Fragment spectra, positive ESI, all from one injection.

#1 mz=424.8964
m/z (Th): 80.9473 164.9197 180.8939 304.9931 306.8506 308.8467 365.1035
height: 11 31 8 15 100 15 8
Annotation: Likely inorganic or metal-containing ion. Elutes at 0.6 min.

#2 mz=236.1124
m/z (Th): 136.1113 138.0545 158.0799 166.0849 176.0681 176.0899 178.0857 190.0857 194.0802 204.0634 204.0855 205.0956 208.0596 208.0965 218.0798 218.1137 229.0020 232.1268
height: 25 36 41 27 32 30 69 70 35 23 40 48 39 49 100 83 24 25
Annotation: Ion formula C9H18NO6+; adduct and structure open. This ion alone may not settle the call. Elutes at 0.8 min.

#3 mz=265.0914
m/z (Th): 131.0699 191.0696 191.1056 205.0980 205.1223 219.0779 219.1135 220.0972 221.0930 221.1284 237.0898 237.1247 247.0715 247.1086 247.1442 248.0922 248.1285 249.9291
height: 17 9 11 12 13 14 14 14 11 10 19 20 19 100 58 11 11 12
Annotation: By mass alone: 131.0699 C6H11O3+. Formula: undetermined. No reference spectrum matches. Elutes at 1.3 min.

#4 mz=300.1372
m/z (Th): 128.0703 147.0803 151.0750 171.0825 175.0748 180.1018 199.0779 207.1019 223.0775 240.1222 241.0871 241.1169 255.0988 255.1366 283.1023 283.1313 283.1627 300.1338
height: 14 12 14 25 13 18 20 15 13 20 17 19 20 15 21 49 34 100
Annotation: By mass alone: 151.0750 C9H11O2+, 128.0703 C6H10NO2+. Formula: undetermined. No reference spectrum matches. Elutes at 1.9 min.

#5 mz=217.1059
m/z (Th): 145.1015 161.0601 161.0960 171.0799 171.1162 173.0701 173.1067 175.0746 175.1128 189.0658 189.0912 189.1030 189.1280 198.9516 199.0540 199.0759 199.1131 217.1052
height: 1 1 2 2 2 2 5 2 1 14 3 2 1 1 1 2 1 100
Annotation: By mass alone: 173.1067 C11H13N2+. Formula: undetermined. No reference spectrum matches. Elutes at 2.0 min.

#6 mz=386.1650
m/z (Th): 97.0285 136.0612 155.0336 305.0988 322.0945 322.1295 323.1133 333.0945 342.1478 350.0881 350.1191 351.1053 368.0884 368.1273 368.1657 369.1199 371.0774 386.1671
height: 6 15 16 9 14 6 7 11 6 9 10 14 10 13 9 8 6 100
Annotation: By mass alone: 155.0336 C7H7O4+, 136.0612 C5H6N5+. Possible markers: 136.0612 (protonated adenine). Formula: undetermined. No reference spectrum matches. Elutes at 2.0 min.

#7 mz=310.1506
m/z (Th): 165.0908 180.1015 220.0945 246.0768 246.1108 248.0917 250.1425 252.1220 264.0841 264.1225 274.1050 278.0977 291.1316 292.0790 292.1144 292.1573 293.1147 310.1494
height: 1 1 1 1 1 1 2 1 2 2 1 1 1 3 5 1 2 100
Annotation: Likely metal adduct ion. Elutes at 2.2 min.

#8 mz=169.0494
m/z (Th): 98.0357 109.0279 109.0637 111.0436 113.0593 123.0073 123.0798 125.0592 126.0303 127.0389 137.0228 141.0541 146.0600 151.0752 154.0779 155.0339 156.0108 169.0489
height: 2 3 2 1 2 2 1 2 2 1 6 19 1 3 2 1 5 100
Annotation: Ion C8H9O4+, likely [M+H]+ of C8H8O4; structure open. Elutes at 2.6 min.
Assigned peaks: m/z 169.0489 precursor; m/z 155.0339 C7H7O4+; m/z 141.0541 C7H9O3+; m/z 137.0228 C7H5O3+; m/z 127.0389 C6H7O3+; m/z 125.0592 C7H9O2+; m/z 113.0593 C6H9O2+; m/z 111.0436 C6H7O2+; m/z 109.0279 C6H5O2+

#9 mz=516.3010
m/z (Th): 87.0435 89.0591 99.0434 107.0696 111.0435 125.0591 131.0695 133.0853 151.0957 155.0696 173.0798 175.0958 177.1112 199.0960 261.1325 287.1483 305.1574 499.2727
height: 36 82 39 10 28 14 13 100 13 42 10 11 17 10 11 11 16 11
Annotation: Ion formula probably C22H46NO12+. Elutes at 3.6 min.
Assigned peaks: m/z 499.2727 C22H43O12+; m/z 261.1325 C12H21O6+; m/z 199.0960 C10H15O4+; m/z 177.1112 C8H17O4+; m/z 175.0958 C8H15O4+; m/z 173.0798 C8H13O4+; m/z 155.0696 C8H11O3+; m/z 151.0957 C6H15O4+; m/z 133.0853 C6H13O3+; m/z 131.0695 C6H11O3+; m/z 125.0591 C7H9O2+; m/z 111.0435 C6H7O2+; m/z 107.0696 C4H11O3+; m/z 99.0434 C5H7O2+; m/z 89.0591 C4H9O2+; m/z 87.0435 C4H7O2+
Ranked candidates for C22H42O12 [M+NH4]+: OCCOCCOCCOCCOC1COC2C(OCCOCCOCCOCCO)COC12: 0.28; O=C(CCCCC(=O)OCCOCCOCCOCCO)OCCOCCOCCOCCO: 0.06; OCCOCCOCCOCCOCCOC1COC2C(OCCOCCOCCO)COC12 (in silico): 0.03; other: 0.63

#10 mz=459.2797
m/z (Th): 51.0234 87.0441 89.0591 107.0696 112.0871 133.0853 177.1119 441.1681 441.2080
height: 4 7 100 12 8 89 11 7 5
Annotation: Likely decaethylene glycol, OCCOCCOCCOCCOCCOCCOCCOCCOCCOCCO (C20H42O11, [M+H]+). Likely class: Organooxygen compounds. Elutes at 3.7 min.
Assigned peaks: m/z 177.1119 C8H17O4+ (*CCOCCOCCOCCO); m/z 133.0853 C6H13O3+ (*CCOCCOCCO); m/z 107.0696 C4H11O3+ (*OCCOCCO); m/z 89.0591 C4H9O2+ (*CCOCCO); m/z 87.0441 C4H7O2+; m/z 51.0234 C4H3+
Ranked candidates for C20H42O11 [M+H]+: decaethylene glycol, OCCOCCOCCOCCOCCOCCOCCOCCOCCOCCO: 0.89; other: 0.11

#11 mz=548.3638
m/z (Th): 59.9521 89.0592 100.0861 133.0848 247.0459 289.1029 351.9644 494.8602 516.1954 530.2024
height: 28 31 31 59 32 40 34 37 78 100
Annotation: Ion formula C24H54NO12+; adduct and structure open. This scan alone may not settle the call. Elutes at 3.9 min.

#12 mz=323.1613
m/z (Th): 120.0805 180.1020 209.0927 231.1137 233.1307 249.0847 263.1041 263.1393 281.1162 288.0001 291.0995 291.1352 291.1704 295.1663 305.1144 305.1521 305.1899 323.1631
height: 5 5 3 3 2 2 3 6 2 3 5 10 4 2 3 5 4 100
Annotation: Neutral losses: CO to 295.1663, CH4O to 291.1352, C2H4O2 to 263.1393. By mass alone: 120.0805 C8H10N+. Possible markers: 120.0805 (phenylalanine immonium). Formula: undetermined. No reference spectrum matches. Elutes at 4.1 min.

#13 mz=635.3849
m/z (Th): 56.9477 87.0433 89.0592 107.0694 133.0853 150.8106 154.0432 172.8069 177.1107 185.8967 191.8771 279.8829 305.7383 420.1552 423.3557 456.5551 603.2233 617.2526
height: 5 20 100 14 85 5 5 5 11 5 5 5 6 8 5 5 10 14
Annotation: Ion formula probably C28H59O15+. This ion alone may not settle the call. Elutes at 4.4 min.
Assigned peaks: m/z 177.1107 C8H17O4+; m/z 133.0853 C6H13O3+; m/z 107.0694 C4H11O3+; m/z 89.0592 C4H9O2+; m/z 87.0433 C4H7O2+

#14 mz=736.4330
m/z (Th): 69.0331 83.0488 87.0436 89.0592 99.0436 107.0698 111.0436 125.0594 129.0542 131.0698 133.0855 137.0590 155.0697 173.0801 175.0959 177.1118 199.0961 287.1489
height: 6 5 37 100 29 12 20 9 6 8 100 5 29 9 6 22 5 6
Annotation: Ion C32H66NO17+, likely [M+NH4]+ of C32H62O17; structure open. Elutes at 4.4 min.
Assigned peaks: m/z 199.0961 C10H15O4+; m/z 177.1118 C8H17O4+; m/z 175.0959 C8H15O4+; m/z 173.0801 C8H13O4+; m/z 155.0697 C8H11O3+; m/z 137.0590 C8H9O2+; m/z 133.0855 C6H13O3+; m/z 131.0698 C6H11O3+; m/z 129.0542 C6H9O3+; m/z 125.0594 C7H9O2+; m/z 111.0436 C6H7O2+; m/z 107.0698 C4H11O3+; m/z 99.0436 C5H7O2+; m/z 89.0592 C4H9O2+; m/z 87.0436 C4H7O2+; m/z 83.0488 C5H7O+; m/z 69.0331 C4H5O+
Ranked candidates for C32H62O17 [M+NH4]+: OCCOCCOCCOCCOCCOCCOCCOC1COC2C(OCCOCCOCCOCCOCCOCCO)COC12 (in silico): 0.12; other: 0.88

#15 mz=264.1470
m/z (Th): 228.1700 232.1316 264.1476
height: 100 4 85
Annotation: Neutral losses: HCl to 228.1700. Ranked ion formulas (unconfirmed): C11H23ClN3O2+ 0.08. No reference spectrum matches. Elutes at 4.6 min.

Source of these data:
Source given for the study: environmental samples
Instrument: LTQ Orbitrap Elite
Setting: coastal pier, diel sampling
Extract: PPL solid-phase extraction
Material: seawater dissolved organic matter
Method: positive mode DDA LC-MS/MS, LTQ Orbitrap Elite
Project: Scripps Diel Pier Study 2022 DOM Positive Mode
Accession: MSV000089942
